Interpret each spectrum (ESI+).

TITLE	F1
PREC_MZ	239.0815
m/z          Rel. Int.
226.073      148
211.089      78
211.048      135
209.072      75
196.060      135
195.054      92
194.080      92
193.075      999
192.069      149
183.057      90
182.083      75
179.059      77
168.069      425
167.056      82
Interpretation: Ion C14H11N2O2+, likely [M+H]+ of C14H10N2O2; structure open. Confidence 0.77. Retention time: 3.0 min.
Peaks:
183.057 C11H7N2O+ loss of C3H4O
193.075 C13H9N2+ loss of CH2O2
209.072 C13H9N2O+ loss of CH2O
211.048 C12H7N2O2+ loss of C2H4
Candidates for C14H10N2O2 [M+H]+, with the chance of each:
O=C1OCCc2c1ncc1[nH]c3ccccc3c21 0.13
1-Vinyl-beta-carboline-3-carboxylic acid, C=Cc1nc(C(=O)O)cc2c1[nH]c1ccccc12 0.12
something else 0.75

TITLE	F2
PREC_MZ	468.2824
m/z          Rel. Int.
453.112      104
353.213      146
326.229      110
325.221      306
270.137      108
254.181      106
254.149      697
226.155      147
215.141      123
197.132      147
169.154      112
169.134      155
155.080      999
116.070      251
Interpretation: Low-mass fragments fit 116.070 C5H10NO2+. Retention time: 3.1 min.

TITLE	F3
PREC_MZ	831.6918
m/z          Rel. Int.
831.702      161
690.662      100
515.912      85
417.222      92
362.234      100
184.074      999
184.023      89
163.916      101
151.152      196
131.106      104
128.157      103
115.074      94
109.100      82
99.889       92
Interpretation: Ion formula probably C47H96N2O7P+. This scan alone may not settle the call. Confidence 0.72. Retention time: 7.1 min.
Peaks:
109.100 C8H13+
115.074 C6H11O2+
131.106 C7H15O2+
184.074 C5H15NO4P+
362.234 C21H32NO4+
831.702 C47H96N2O7P+ (precursor)

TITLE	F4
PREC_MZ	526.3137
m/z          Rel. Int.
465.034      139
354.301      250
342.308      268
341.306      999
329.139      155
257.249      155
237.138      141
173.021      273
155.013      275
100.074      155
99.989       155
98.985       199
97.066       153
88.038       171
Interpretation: A weak lead: LPS 18:0, C24H48NO9P, [M+H]+. Confidence 0.81. Retention time: 7.2 min.
Peaks:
88.038 C3H6NO2+
98.985 H4O4P+
173.021 C3H10O6P+
257.249 C16H33O2+
341.306 C21H41O3+
354.301 C21H40NO3+

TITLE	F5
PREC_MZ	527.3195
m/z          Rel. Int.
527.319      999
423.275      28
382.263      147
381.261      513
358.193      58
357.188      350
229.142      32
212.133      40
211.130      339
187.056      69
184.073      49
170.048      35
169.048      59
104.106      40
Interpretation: Likely Rha-C10-C10, CCCCCCCC(CC(=O)O)OC(=O)CC(CCCCCCC)OC1OC(C)C(O)C(O)C1O or a close isomer (C26H48O9, [M+Na]+). Confidence 0.78. Retention time: 7.4 min.
Peaks:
211.130 C10H20NaO3+
381.261 C20H38NaO5+
527.319 C26H48NaO9+ (precursor)
Candidates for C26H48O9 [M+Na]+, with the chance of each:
Rha-C10-C10, CCCCCCCC(CC(=O)O)OC(=O)CC(CCCCCCC)OC1OC(C)C(O)C(O)C1O 0.78
something else 0.22

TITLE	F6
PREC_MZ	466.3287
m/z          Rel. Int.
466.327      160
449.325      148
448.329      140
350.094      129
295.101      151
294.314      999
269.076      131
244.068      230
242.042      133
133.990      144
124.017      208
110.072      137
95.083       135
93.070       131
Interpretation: Ion formula probably C23H49NO6P+. Retention time: 7.6 min.

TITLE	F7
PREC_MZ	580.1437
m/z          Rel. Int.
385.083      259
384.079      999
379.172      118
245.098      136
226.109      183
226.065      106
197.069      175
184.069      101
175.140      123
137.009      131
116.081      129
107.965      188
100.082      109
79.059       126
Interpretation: Low-mass fragments fit 116.081 C4H10N3O+. Retention time: 8.1 min.

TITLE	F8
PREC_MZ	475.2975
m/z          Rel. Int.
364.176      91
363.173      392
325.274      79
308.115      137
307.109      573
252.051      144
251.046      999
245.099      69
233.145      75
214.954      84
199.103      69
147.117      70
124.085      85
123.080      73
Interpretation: [M+H]+ of C28H43O4P; best candidate, uncertain: bis(2,4-ditert-butylphenyl) hydrogen phosphate, CC(C)(C)c1ccc(OP(=O)(O)Oc2ccc(C(C)(C)C)cc2C(C)(C)C)c(C(C)(C)C)c1. Class: Organic phosphoric acids and derivatives. Confidence 0.63. Retention time: 8.2 min.
Peaks:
123.080 C8H11O+
147.117 C11H15+
251.046 C12H12O4P+
307.109 C16H20O4P+
363.173 C20H28O4P+
Candidates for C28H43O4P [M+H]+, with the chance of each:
bis(2,4-ditert-butylphenyl) hydrogen phosphate, CC(C)(C)c1ccc(OP(=O)(O)Oc2ccc(C(C)(C)C)cc2C(C)(C)C)c(C(C)(C)C)c1 0.63
something else 0.37

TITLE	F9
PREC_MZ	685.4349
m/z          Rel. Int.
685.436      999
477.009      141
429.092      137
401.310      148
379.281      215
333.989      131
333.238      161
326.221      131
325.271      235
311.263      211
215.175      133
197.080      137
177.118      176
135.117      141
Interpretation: Ion formula C42H63NaO4P+; adduct and structure open. This ion alone may not settle the call. Retention time: 8.6 min.

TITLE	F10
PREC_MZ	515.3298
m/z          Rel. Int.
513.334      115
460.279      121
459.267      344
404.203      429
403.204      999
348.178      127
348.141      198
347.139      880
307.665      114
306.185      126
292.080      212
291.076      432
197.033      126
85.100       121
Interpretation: Ion formula probably C31H48O4P+. Confidence 0.53. Retention time: 9.5 min.
Peaks:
291.076 C15H16O4P+
347.139 C19H24O4P+
403.204 C23H32O4P+
459.267 C27H40O4P+ loss of C4H8

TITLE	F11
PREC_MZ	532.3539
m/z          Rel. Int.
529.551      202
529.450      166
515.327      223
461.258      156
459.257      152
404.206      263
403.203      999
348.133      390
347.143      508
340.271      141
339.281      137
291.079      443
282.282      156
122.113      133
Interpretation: Ion formula probably C33H46N3O3+. This scan alone may not settle the call. Retention time: 9.6 min.

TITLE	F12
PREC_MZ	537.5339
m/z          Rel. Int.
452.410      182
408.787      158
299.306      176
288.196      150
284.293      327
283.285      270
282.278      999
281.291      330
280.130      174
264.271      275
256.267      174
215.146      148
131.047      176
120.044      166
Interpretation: Ion formula probably C34H69N2O2+. This scan alone may not settle the call. Retention time: 10.1 min.

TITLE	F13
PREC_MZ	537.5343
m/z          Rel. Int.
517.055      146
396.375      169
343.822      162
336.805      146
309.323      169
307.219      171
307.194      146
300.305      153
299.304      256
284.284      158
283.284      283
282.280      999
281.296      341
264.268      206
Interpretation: Ion formula probably C34H69N2O2+. This scan alone may not settle the call. Retention time: 10.2 min.

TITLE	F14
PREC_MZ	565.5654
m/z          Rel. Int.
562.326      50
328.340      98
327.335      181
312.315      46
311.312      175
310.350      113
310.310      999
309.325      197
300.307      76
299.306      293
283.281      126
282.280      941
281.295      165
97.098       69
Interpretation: Likely N-[2-(hexadecanoylamino)ethyl]octadecanamide, CCCCCCCCCCCCCCCCCC(=O)NCCNC(=O)CCCCCCCCCCCCCCC or a close isomer (C36H72N2O2, [M+H]+). Confidence 0.71. Retention time: 10.3 min.
Peaks:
281.295 C18H37N2+
282.280 C18H36NO+
299.306 C18H39N2O+
309.325 C20H41N2+
310.310 C20H40NO+
327.335 C20H43N2O+
Candidates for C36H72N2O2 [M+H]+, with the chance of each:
N-[2-(hexadecanoylamino)ethyl]octadecanamide, CCCCCCCCCCCCCCCCCC(=O)NCCNC(=O)CCCCCCCCCCCCCCC 0.71
something else 0.29

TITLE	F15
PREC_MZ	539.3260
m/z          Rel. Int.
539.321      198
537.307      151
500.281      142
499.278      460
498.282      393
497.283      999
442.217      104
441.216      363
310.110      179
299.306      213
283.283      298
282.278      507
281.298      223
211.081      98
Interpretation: Ion formula probably C31H49NaO4P+. This ion alone may not settle the call. Retention time: 10.3 min.

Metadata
Species named by the depositors: Homo sapiens
Mass spectrometer: maXis
Preparation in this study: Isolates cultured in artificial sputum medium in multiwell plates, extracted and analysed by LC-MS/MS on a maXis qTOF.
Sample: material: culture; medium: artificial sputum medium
Project: CF Strains ASM Media
